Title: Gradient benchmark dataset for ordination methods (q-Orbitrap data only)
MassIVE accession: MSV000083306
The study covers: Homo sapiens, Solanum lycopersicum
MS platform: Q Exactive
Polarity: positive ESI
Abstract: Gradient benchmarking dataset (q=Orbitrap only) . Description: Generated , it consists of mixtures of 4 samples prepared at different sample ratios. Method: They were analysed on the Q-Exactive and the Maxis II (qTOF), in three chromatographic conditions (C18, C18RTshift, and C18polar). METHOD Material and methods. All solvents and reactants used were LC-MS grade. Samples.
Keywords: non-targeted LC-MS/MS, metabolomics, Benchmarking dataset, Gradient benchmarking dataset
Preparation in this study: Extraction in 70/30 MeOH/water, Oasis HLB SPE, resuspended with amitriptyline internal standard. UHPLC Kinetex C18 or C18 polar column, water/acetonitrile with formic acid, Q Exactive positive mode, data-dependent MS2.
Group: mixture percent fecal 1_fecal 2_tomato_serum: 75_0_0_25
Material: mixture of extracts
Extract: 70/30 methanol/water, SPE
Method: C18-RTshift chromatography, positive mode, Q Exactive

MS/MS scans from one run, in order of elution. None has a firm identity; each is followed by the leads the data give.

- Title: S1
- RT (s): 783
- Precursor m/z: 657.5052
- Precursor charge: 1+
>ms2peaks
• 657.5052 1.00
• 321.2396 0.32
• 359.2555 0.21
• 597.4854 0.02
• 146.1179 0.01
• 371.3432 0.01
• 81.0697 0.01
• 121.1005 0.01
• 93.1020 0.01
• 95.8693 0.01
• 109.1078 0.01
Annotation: Best ion formula, uncertain: C39H70NaO6+.
Annotated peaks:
  321.2396 C18H34NaO3+
  359.2555 C21H36NaO3+
  597.4854 C37H66NaO4+ (C2H4O2 lost)
  657.5052 precursor

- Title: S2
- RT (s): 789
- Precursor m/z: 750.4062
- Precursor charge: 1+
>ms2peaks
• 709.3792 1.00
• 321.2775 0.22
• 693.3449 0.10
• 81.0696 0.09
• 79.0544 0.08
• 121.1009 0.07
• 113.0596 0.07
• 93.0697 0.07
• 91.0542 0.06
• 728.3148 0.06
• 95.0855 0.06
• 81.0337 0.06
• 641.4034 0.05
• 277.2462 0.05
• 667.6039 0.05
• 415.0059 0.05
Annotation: Best ion formula, uncertain: C39H60NO13+.
Annotated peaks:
  79.0544 C6H7+
  81.0337 C5H5O+
  81.0696 C6H9+
  91.0542 C7H7+
  93.0697 C7H9+
  95.0855 C7H11+
  113.0596 C6H9O2+
  321.2775 C21H37O2+
  641.4034 C38H57O8+
  709.3792 C37H57O13+ (C2H3N lost)

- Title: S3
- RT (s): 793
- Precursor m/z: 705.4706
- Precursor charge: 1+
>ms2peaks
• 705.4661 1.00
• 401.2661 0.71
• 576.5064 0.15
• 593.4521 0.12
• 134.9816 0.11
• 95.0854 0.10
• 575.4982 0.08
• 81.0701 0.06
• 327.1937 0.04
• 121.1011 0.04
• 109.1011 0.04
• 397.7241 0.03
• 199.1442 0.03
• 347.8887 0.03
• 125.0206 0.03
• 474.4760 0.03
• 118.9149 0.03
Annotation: Low-mass fragments fit 109.1011 C8H13+, 95.0854 C7H11+, 81.0701 C6H9+.

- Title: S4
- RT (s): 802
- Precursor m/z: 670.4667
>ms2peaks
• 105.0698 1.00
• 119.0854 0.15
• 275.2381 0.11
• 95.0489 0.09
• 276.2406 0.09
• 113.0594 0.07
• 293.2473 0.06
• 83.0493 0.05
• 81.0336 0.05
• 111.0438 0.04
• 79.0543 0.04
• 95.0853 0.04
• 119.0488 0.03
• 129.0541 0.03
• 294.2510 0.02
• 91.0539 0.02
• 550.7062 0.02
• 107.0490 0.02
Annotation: Best ion formula, uncertain: C40H64NO7+.
Annotated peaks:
  81.0336 C5H5O+
  83.0493 C5H7O+
  95.0489 C6H7O+
  105.0698 C8H9+
  113.0594 C6H9O2+
  119.0854 C9H11+
  293.2473 C19H33O2+

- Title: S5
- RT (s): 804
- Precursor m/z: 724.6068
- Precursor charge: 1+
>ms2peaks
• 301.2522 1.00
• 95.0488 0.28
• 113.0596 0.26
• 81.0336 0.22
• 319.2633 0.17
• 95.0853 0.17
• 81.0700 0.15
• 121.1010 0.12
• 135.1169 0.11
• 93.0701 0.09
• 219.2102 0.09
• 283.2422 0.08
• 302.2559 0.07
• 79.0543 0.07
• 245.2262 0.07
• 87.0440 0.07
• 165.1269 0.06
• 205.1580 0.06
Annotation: Tentative formulas, best first: C43H82NO7+, score 0.60. Top candidate: [M+H]+ of C43H81NO7. Assuming C43H82NO7+: fragments: 319.2633 C21H35O2+, 301.2522 C21H33O+, 283.2422 C21H31+, 245.2262 C18H29+, 219.2102 C16H27+, 205.1580 C14H21O+, 165.1269 C11H17O+, 113.0596 C6H9O2+, 95.0853 C7H11+, 95.0488 C6H7O+, 93.0701 C7H9+, 87.0440 C4H7O2+, 81.0700 C6H9+, 81.0336 C5H5O+, 79.0543 C6H7+.

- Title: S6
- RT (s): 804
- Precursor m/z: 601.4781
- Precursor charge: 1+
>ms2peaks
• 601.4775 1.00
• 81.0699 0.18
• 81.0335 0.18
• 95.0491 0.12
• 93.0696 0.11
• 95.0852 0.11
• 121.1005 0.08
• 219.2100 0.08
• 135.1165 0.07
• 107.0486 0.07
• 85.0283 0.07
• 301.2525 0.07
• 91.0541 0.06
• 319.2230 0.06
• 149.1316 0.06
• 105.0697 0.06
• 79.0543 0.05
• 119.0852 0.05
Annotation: Tentative formulas, best first: C33H65N2O7+, score 0.77. Assuming C33H65N2O7+: fragments: 319.2230 C15H31N2O5+, 301.2525 C21H33O+, 219.2100 C16H27+, 149.1316 C11H17+, 119.0852 C9H11+, 107.0486 C7H7O+, 105.0697 C8H9+, 95.0852 C7H11+, 95.0491 C6H7O+, 93.0696 C7H9+, 91.0541 C7H7+, 85.0283 C4H5O2+, 81.0699 C6H9+, 81.0335 C5H5O+, 79.0543 C6H7+.

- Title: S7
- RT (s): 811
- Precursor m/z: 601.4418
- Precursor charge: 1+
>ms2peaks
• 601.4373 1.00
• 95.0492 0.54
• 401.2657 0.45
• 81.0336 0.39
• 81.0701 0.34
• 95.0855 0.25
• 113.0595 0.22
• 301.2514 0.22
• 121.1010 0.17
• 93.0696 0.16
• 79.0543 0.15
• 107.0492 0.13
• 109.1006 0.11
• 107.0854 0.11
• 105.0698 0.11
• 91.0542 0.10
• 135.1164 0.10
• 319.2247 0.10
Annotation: Low-mass fragments fit 113.0595 C6H9O2+, 109.1006 C8H13+, 107.0854 C8H11+, 107.0492 C7H7O+, 105.0698 C8H9+, 95.0855 C7H11+, 95.0492 C6H7O+, 93.0696 C7H9+, 91.0542 C7H7+, 81.0701 C6H9+, 81.0336 C5H5O+, 79.0543 C6H7+.

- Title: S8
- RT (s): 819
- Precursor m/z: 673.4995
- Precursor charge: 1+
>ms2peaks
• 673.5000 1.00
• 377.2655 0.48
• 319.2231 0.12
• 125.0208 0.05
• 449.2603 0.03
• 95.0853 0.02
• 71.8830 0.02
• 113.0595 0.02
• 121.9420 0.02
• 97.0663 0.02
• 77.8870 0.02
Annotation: Likely formula C39H70O7 ([M+Na]+, ion C39H70NaO7+). Another ion of the same compound would help confirm this.
Annotated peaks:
  95.0853 C7H11+
  113.0595 C6H9O2+
  125.0208 C4H6NaO3+
  319.2231 C18H32NaO3+
  377.2655 C21H38NaO4+
  673.5000 precursor

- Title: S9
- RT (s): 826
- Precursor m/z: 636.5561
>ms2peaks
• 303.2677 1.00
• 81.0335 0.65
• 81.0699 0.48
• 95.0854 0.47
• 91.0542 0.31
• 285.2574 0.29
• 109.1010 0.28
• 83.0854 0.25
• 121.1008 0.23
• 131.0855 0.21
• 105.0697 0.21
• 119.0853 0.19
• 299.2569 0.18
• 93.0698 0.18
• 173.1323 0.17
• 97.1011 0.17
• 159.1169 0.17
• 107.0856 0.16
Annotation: Best ion formula, uncertain: C39H74NO5+.
Annotated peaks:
  81.0335 C5H5O+
  81.0699 C6H9+
  83.0854 C6H11+
  91.0542 C7H7+
  93.0698 C7H9+
  95.0854 C7H11+
  97.1011 C7H13+
  105.0697 C8H9+
  107.0856 C8H11+
  109.1010 C8H13+
  119.0853 C9H11+
  131.0855 C10H11+
  159.1169 C12H15+
  173.1323 C13H17+
  285.2574 C21H33+
  299.2569 C18H35O3+
  303.2677 C21H35O+

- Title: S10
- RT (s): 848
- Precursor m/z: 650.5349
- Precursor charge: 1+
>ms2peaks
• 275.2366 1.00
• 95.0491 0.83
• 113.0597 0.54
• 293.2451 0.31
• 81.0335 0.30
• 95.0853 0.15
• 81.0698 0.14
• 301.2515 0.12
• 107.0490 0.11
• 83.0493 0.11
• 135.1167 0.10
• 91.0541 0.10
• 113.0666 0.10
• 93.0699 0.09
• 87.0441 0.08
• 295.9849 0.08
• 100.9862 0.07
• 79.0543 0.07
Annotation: Tentative formulas, best first: C39H72NO6+, score 0.71. Top candidate: [M+NH4]+ of C39H68O6. Assuming C39H72NO6+: peaks explained: 301.2515 C21H33O+, 275.2366 C19H31O+, 113.0597 C6H9O2+, 107.0490 C7H7O+, 100.9862 C3HO4+, 95.0853 C7H11+, 95.0491 C6H7O+, 93.0699 C7H9+, 91.0541 C7H7+, 87.0441 C4H7O2+, 83.0493 C5H7O+, 81.0698 C6H9+, 81.0335 C5H5O+, 79.0543 C6H7+.

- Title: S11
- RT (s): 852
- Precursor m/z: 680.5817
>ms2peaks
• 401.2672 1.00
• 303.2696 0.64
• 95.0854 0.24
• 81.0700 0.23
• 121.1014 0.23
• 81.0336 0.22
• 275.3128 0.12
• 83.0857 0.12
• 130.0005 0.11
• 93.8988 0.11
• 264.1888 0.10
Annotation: Best ion formula, uncertain: C41H78NO6+.

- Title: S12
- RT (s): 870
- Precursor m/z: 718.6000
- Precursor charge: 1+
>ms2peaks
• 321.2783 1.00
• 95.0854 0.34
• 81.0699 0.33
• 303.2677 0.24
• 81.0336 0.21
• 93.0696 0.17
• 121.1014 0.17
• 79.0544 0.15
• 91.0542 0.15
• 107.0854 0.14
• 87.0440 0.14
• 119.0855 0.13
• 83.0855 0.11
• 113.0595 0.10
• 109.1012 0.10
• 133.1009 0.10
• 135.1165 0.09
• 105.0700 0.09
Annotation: Tentative formulas, best first: C44H80NO6+, score 0.19. Low-mass fragments fit 119.0855 C9H11+, 113.0595 C6H9O2+, 109.1012 C8H13+, 107.0854 C8H11+, 105.0700 C8H9+, 95.0854 C7H11+, 93.0696 C7H9+, 91.0542 C7H7+, 87.0440 C4H7O2+, 83.0855 C6H11+, 81.0699 C6H9+, 81.0336 C5H5O+, 79.0544 C6H7+.

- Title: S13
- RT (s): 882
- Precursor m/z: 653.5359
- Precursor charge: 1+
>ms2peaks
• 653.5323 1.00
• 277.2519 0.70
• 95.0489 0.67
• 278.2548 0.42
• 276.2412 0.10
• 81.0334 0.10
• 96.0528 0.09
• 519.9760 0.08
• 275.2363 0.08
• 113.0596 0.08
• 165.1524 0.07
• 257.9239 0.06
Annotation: Low-mass fragments fit 113.0596 C6H9O2+, 95.0489 C6H7O+, 81.0334 C5H5O+.

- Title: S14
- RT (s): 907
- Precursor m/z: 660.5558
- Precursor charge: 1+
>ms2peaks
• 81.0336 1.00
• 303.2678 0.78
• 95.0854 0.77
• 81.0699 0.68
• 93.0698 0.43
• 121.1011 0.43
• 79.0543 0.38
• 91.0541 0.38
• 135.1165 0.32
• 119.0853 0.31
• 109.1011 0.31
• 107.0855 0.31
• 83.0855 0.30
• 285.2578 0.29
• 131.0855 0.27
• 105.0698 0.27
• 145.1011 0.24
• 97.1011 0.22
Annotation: Likely formula C41H70O5 ([M+NH4]+, ion C41H74NO5+).
Annotated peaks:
  79.0543 C6H7+
  81.0336 C5H5O+
  81.0699 C6H9+
  83.0855 C6H11+
  91.0541 C7H7+
  93.0698 C7H9+
  95.0854 C7H11+
  97.1011 C7H13+
  105.0698 C8H9+
  107.0855 C8H11+
  109.1011 C8H13+
  119.0853 C9H11+
  131.0855 C10H11+
  145.1011 C11H13+
  285.2578 C21H33+
  303.2678 C21H35O+

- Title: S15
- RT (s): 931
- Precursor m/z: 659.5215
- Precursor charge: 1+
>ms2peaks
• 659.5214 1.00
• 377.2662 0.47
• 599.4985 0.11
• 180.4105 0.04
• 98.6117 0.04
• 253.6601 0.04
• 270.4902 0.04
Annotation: Best ion formula, uncertain: C39H72NaO6+. A better scan would help confirm this.
Annotated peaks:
  377.2662 C21H38NaO4+
  599.4985 C37H68NaO4+ (C2H4O2 lost)
  659.5214 precursor

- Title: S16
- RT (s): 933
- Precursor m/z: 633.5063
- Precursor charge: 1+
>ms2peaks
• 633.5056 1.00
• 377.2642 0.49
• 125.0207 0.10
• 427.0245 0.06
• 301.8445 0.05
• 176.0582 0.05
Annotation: Best ion formula, uncertain: C37H70NaO6+.

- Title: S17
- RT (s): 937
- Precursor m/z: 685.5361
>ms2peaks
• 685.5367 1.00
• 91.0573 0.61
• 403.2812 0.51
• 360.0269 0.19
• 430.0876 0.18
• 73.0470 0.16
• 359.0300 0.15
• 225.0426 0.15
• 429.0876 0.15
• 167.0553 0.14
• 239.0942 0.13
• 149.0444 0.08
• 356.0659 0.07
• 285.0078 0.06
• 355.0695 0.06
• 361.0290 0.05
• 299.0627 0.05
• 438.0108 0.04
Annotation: Best ion formula, uncertain: C41H74NaO6+. A better scan would help confirm this.

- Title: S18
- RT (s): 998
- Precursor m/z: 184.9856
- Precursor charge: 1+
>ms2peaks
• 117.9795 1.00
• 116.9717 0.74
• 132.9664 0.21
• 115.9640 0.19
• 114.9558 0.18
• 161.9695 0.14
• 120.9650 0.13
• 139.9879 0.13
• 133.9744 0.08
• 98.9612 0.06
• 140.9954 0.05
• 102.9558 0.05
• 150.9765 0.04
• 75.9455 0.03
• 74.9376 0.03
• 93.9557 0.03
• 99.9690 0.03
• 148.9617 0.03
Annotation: Likely inorganic or metal-containing ion.

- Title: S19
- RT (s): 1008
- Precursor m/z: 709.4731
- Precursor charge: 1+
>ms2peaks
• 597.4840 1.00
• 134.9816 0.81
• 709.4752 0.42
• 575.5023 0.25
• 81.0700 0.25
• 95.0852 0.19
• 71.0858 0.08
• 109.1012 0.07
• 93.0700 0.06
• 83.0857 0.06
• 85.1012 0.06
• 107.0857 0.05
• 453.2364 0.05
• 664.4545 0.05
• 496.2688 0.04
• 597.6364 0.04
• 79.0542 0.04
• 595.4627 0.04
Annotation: Low-mass fragments fit 109.1012 C8H13+, 107.0857 C8H11+, 95.0852 C7H11+, 93.0700 C7H9+, 85.1012 C6H13+, 83.0857 C6H11+, 81.0700 C6H9+, 71.0858 C5H11+.

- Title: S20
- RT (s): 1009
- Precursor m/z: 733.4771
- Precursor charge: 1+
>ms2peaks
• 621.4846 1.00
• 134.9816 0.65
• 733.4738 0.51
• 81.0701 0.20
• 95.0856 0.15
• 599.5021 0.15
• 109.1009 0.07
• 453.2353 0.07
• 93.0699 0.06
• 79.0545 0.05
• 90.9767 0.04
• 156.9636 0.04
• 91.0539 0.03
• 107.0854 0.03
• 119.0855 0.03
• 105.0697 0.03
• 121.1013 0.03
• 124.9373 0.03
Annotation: Tentatively CCCCCC=CCC=CCCCCCCCC(=O)OCC(COP(=O)(O)OC)OC(=O)CCCCCCCC=CCC=CCCCCC or a related isomer (C40H71O8P, [M+Na]+).
Ranked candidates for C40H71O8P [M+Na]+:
  CCCCCC=CCC=CCCCCCCCC(=O)OCC(COP(=O)(O)OC)OC(=O)CCCCCCCC=CCC=CCCCCC, p=0.62
  CCC=CCC=CCC=CCCCCCCCCCC(=O)OC(COC(=O)CCCCCCCC=CCCCCCC)COP(=O)(O)OC, p=0.04
  none of these, p=0.34
Annotated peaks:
  79.0545 C6H7+
  81.0701 C6H9+
  93.0699 C7H9+
  95.0856 C7H11+
  109.1009 C8H13+
  134.9816 CH5NaO4P+
  733.4738 precursor

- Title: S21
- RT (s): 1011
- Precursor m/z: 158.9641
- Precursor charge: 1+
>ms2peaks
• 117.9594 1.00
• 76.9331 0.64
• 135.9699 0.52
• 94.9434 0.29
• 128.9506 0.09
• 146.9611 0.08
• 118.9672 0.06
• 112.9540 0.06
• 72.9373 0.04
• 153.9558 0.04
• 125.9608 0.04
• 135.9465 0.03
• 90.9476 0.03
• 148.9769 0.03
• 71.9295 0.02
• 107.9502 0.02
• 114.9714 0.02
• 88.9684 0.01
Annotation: Likely inorganic or metal-containing ion.
